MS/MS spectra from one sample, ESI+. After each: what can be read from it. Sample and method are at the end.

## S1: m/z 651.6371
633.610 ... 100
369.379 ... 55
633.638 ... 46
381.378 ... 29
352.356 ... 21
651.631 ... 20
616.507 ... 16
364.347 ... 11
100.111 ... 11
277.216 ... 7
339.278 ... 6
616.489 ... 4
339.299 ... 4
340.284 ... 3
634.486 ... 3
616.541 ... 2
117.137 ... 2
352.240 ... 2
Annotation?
The ion is C41H83N2O3+. This scan alone may not settle the call. Eluted at 10.3 min.

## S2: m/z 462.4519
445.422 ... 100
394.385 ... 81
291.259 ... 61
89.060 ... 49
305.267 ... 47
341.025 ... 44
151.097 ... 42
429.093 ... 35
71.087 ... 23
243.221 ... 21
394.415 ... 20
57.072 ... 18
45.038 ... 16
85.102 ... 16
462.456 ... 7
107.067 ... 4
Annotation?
Small ions: 89.060 C4H9O2+, 85.102 C6H13+, 71.087 C5H11+. Possible markers: 89.060 (polyethylene glycol unit). Eluted at 10.3 min.

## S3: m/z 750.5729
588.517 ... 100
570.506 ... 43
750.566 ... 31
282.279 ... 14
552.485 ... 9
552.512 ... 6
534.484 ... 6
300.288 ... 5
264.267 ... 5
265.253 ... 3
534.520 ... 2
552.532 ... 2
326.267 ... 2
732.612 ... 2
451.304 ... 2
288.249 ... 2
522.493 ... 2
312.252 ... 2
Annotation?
Mass differences fit C6H10O5 to 588.517, C6H12O6 to 570.506. Tentatively the lipid HexCer 34:0;O5 (C40H79NO11, [M+H]+). Estimated probability 0.80. Eluted at 10.3 min.

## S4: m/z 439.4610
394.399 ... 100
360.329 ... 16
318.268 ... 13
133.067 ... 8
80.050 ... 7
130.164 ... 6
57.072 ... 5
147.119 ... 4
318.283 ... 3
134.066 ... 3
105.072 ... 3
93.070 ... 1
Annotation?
Best ion formula, uncertain: C28H59N2O+. This scan alone may not settle the call. Much of the strong signal is not assigned to this ion. Eluted at 10.3 min.

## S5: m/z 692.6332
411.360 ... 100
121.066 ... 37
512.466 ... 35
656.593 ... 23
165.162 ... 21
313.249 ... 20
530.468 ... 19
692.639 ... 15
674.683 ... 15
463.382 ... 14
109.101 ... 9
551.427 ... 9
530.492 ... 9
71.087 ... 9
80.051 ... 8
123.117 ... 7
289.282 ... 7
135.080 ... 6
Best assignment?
Small ions: 80.051 C5H6N+, 71.087 C5H11+. Eluted at 10.3 min.

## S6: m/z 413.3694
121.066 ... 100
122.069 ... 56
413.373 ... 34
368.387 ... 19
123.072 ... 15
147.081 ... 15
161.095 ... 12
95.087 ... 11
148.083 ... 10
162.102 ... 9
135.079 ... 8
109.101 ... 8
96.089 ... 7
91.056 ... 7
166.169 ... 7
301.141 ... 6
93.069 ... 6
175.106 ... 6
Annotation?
Best ion formula, uncertain: C29H47O+. What was isolated is the M+2 isotope of that ion. Estimated probability 0.81. Eluted at 10.3 min.

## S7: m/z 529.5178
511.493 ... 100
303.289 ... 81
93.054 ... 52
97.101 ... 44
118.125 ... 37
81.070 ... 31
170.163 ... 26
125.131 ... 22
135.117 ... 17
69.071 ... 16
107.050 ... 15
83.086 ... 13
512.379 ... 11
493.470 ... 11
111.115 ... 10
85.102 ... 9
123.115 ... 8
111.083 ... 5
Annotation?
Small ions: 97.101 C7H13+, 93.054 C3H9O3+, 85.102 C6H13+, 83.086 C6H11+, 69.071 C5H9+. Eluted at 10.4 min.

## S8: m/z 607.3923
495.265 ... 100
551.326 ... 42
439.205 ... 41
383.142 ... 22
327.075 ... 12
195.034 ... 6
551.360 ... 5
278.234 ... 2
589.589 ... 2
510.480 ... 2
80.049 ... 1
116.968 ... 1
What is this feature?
Ion C38H56O4P+, likely [M+H]+ of C38H55O4P; structure open. Estimated probability 0.86. Eluted at 10.4 min.
Structure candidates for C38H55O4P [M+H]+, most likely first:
CC(C)(C)c1ccc(OP(=O)(Oc2ccc(C(C)(C)C)cc2C(C)(C)C)Oc2ccc(C(C)(C)C)cc2C(C)(C)C)cc1 (in silico) 0.16
(2-tert-butylphenyl) bis(2,4-ditert-butylphenyl) phosphate, CC(C)(C)c1ccc(OP(=O)(Oc2ccccc2C(C)(C)C)Oc2ccc(C(C)(C)C)cc2C(C)(C)C)c(C(C)(C)C)c1 0.04
not listed 0.80

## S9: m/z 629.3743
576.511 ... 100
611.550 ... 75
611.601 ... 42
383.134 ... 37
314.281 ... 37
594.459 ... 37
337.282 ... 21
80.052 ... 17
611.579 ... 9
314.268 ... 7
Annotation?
Best ion formula, uncertain: C38H55NaO4P+. Another ion of the same compound would help confirm this. Eluted at 10.4 min.

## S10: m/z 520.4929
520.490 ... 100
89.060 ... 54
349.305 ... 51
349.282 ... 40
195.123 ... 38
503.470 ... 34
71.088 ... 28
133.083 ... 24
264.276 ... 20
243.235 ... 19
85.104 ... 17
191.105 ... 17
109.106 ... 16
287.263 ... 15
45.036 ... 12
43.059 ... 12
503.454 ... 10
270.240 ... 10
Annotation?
Mass differences fit NH3 to 503.470. Assigned ions: 503.470 C30H63O5+, 195.123 C8H19O5+. Best ion formula, uncertain: C30H66NO5+. Eluted at 10.4 min.

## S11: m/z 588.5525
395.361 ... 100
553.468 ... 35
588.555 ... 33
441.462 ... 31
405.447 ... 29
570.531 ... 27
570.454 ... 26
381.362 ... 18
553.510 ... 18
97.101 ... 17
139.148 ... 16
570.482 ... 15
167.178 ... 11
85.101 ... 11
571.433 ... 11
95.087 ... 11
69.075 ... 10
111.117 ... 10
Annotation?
Small ions: 139.148 C10H19+, 111.117 C8H15+, 97.101 C7H13+, 85.101 C6H13+. Eluted at 10.4 min.

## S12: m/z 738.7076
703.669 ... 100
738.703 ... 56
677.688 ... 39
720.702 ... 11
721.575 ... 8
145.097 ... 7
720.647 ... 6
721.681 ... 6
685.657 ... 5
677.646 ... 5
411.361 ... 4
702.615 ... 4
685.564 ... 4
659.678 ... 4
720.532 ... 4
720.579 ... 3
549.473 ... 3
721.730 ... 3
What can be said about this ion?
Mass differences fit H2O to 720.702, H2O + NH3 to 703.669. Ranked ion formulas (unconfirmed): C45H92N3O4+ (67% of fragment height); C50H92NO2+ (55% of fragment height). If C45H92N3O4+: fragments: 720.702 C45H90N3O3+, 703.669 C45H87N2O3+. Eluted at 10.4 min.

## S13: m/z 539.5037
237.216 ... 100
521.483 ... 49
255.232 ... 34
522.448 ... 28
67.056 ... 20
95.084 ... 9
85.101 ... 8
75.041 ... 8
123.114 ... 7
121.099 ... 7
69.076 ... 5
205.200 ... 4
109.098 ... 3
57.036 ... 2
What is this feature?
Fragments: 255.232 C16H31O2+, 95.084 C7H11+, 85.101 C6H13+. Best ion formula, uncertain: C34H67O4+. Much of the strong signal is not assigned to this ion. Eluted at 10.4 min.

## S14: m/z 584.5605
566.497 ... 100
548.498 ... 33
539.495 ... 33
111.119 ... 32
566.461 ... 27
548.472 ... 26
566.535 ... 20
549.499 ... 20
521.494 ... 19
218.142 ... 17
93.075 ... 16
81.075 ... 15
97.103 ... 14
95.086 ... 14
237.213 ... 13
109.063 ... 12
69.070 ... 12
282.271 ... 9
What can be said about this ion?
Best ion formula, uncertain: C36H74NO4+. Much of the strong signal is not assigned to this ion. Eluted at 10.4 min.

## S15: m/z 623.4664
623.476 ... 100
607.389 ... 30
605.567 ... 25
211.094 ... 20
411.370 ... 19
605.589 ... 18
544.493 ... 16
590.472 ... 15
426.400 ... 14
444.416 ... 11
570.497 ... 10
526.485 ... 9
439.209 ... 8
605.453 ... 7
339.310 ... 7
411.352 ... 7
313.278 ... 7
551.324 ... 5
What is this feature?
Mass differences fit H2O to 605.453. Eluted at 10.4 min.

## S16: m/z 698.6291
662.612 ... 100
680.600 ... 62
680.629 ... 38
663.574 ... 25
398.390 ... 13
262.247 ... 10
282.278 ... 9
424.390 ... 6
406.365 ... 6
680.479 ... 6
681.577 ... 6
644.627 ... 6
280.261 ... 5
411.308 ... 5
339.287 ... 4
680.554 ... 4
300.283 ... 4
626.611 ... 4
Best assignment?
Mass differences fit 2 H2O to 662.612. Best ion formula, uncertain: C42H84NO6+. Estimated probability 0.81. Eluted at 10.4 min.

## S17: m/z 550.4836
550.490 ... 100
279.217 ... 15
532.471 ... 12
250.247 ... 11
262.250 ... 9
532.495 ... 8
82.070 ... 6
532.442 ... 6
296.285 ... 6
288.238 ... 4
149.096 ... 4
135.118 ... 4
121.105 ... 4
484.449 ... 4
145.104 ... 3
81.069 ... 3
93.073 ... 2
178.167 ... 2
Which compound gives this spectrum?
Mass differences fit H2O to 532.471. Best ion formula, uncertain: C34H64NO4+. Eluted at 10.4 min.

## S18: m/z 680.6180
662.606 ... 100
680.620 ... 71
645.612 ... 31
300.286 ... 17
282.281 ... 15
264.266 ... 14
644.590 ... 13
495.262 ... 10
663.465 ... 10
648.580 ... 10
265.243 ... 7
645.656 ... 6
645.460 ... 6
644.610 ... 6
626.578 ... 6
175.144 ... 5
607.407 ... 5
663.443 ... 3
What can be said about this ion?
Mass differences fit H2O to 662.606. Main product ions: 662.606 C42H80NO4+, 626.578 C38H76NO5+, 282.281 C18H36NO+. Tentatively the lipid Cer 42:2;O4 (C42H81NO5, [M+H]+). Estimated probability 0.58. Eluted at 10.4 min.

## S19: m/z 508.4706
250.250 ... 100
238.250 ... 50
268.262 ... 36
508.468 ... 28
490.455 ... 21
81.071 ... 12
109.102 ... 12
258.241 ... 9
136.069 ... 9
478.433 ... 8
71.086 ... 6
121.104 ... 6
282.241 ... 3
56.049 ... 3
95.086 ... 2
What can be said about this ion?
Best ion formula, uncertain: C32H62NO3+. Another ion of the same compound would help confirm this. Eluted at 10.4 min.

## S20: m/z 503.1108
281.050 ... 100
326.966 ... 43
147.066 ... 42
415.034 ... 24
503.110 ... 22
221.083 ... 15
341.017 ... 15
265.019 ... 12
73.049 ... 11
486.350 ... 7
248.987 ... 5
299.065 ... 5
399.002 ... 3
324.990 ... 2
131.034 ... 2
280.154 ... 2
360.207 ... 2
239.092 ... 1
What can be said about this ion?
Likely siloxane background ion. Estimated probability 0.95. Eluted at 10.5 min.

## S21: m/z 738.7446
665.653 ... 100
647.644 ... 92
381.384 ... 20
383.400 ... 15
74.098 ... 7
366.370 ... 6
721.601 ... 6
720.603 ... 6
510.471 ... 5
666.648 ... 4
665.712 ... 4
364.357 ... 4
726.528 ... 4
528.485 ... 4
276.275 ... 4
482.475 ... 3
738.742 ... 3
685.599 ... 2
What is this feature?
Small ions: 74.098 C4H12N+. Ranked ion formulas (unconfirmed): C51H96NO+ (34% of fragment height). Eluted at 10.5 min.

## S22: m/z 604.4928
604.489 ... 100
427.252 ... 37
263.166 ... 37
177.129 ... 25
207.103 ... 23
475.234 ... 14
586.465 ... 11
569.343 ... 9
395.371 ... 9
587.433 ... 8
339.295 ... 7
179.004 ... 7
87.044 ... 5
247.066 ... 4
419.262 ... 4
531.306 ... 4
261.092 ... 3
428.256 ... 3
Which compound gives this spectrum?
Best ion formula, uncertain: C37H66NO5+. Estimated probability 0.57. Eluted at 10.5 min.

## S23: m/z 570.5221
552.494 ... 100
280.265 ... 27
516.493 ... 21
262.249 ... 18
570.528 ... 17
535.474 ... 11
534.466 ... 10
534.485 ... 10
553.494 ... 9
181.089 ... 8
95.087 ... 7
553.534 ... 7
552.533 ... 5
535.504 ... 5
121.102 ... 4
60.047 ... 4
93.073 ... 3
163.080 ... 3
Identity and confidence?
Small ions: 95.087 C7H11+. Ranked ion formulas (unconfirmed): C38H68NO2+ (62% of fragment height). Eluted at 10.5 min.

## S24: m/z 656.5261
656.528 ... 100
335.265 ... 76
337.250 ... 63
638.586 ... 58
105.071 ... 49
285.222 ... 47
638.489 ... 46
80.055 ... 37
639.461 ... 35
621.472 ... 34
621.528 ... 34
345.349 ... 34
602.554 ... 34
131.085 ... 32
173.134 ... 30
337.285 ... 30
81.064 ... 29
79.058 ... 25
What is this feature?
Best ion formula, uncertain: C41H70NO5+. Estimated probability 0.79. Eluted at 10.5 min.

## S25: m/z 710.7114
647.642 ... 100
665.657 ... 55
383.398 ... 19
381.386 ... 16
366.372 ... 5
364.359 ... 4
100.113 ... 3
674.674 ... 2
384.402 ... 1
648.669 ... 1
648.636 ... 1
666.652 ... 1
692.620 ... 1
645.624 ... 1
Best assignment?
Mass differences fit C2H7N to 665.657. Ranked ion formulas (unconfirmed): C49H92NO+ (65% of fragment height). Eluted at 10.5 min.

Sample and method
Source given for the study: unidentified soil organisms
Acquired on: TripleTOF 5600
Method: positive mode, TripleTOF 5600
Material: soil
Data set: Nitrogen deposition soil samples
Accession: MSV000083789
